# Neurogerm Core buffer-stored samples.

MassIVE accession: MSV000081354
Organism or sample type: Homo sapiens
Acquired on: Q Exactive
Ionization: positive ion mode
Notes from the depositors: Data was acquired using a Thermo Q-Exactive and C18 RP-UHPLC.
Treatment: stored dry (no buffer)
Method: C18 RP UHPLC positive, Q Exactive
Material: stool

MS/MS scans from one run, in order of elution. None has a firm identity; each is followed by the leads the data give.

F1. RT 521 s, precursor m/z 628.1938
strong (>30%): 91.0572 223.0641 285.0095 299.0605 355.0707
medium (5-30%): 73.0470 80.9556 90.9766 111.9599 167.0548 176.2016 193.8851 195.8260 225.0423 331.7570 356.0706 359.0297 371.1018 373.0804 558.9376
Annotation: Likely siloxane background ion. Confidence 0.95.

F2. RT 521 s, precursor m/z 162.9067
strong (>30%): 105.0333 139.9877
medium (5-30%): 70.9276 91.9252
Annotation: Likely inorganic or metal-containing ion. Confidence 0.65.

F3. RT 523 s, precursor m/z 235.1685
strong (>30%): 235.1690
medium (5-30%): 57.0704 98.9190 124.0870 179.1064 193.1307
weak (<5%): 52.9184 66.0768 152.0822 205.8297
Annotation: C15H23O2+; most likely C15H22O2 as [M+H]+. No structure assigned.
